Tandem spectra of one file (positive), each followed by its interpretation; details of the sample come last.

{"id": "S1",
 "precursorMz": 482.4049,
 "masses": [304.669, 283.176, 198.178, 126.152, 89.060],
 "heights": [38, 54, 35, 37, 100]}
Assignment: Ion formula C25H56NO7+; adduct and structure open. A better scan would help confirm this. It comes off at 563 s. CE 30.

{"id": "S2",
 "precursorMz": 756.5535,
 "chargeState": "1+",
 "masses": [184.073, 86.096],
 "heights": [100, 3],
 "annotation": ["C5H15NO4P+", ""]}
Assignment: Ion C42H79NO8P+, likely [M+H]+ of C42H78NO8P; structure open. Likely class: Glycerophospholipids. Estimated probability 0.93. It comes off at 565 s. CE 30.

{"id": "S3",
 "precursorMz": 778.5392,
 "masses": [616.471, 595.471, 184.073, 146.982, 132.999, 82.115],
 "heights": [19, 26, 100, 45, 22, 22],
 "annotation": ["C41H62NO3+", "C39H63O4+", "C5H15NO4P+", "", "", ""]}
Assignment: Ion C44H77NO8P+, likely [M+H]+ of C44H76NO8P; structure open. Estimated probability 0.81. It comes off at 566 s. CE 30.

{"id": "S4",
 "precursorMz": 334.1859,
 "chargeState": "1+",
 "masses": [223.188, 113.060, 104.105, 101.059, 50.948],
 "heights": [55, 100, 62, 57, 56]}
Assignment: Tentative composition C15H28NO7+. A better scan would help confirm this. Some main peaks are unassigned, so the spectrum may be mixed. It comes off at 564 s. CE 30.

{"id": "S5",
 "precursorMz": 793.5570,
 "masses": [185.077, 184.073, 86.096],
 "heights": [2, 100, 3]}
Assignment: Ion C45H79NO8P+, likely [M+H]+ of C45H78NO8P; structure open. Likely class: Glycerophospholipids. The selected precursor is its M+1 isotope peak. Estimated probability 0.78. It comes off at 567 s. CE 30.

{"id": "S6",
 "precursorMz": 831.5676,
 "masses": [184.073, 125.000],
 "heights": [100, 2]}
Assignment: Tentative composition C46H82NNaO8P+. The selected precursor is its M+1 isotope peak. Estimated probability 0.61. It comes off at 565 s. CE 30.

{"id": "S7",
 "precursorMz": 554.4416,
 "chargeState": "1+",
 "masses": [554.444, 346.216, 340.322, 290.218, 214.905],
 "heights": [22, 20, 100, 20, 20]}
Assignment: Ion formula C32H60NO6+; adduct and structure open. A better scan would help confirm this. It comes off at 567 s. CE 30.

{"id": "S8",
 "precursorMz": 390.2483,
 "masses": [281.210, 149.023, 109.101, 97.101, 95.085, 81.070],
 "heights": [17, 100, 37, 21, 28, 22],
 "annotation": ["C17H29O3+", "C8H5O3+", "C8H13+", "C7H13+", "C7H11+", "C6H9+"]}
Assignment: Tentative composition C19H36NO7+. This spectrum alone may not be enough to confirm it. Estimated probability 0.67. It comes off at 563 s. CE 30.

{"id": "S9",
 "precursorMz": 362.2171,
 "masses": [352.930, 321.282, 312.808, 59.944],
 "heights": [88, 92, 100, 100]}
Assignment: Tentative composition C17H32NO7+. A better scan would help confirm this. Some main peaks are unassigned, so the spectrum may be mixed. It comes off at 567 s. CE 30.

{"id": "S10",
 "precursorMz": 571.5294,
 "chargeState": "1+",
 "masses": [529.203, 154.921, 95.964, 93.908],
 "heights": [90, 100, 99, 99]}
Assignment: Reads as inorganic or metal-containing ion. Estimated probability 0.65. It comes off at 564 s. CE 30.

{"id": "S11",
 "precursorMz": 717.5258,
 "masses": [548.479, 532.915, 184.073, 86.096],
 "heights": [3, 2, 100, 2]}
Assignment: Ion formula C39H75NO8P+; adduct and structure open. The selected precursor is its M+1 isotope peak. Estimated probability 0.91. It comes off at 564 s. CE 30.

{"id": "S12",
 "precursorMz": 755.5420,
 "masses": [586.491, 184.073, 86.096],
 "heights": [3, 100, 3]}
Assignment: [M+H]+ of C42H76NO8P; a weak lead is CCCCCC=CCC=CCC=CCC=CCCCC(=O)OCC(COP(=O)(O)OCCN(C)C)OC(=O)CCCCCCCCCCCCCC or something close to it. The selected precursor is its M+1 isotope peak. Estimated probability 0.52. It comes off at 566 s. CE 30.

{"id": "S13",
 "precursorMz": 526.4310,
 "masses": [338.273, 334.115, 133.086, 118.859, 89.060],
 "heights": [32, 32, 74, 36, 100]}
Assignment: Ion C27H60NO8+, likely [M+NH4]+ of C27H56O8; structure open. Estimated probability 0.70. It comes off at 564 s. CE 30.

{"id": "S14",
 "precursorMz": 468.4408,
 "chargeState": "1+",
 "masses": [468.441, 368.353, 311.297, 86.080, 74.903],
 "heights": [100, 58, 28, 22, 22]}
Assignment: Tentative composition C29H58NO3+. It comes off at 567 s. CE 30.

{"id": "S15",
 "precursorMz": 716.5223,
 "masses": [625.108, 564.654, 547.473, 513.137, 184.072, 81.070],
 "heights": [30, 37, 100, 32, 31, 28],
 "annotation": ["", "", "C38H61NO+•", "", "C5H15NO4P+", "C6H9+"]}
Assignment: Ion C39H75NO8P+, likely [M+H]+ of C39H74NO8P; structure open. Estimated probability 0.82. It comes off at 564 s. CE 30.

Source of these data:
Sample origin: Caenorhabditis elegans
Acquired on: Thermo Orbitrap ID-X Tribrid
Study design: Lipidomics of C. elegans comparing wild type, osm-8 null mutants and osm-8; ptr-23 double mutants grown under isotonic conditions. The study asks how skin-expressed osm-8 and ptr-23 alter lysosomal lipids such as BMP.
Sample metadata: time: day 1 adult; genotype: wild type; material: whole worms (day 1 adults); method: positive mode lipidomics, C18; medium: NGM plates with OP50, 51 mM NaCl
Project: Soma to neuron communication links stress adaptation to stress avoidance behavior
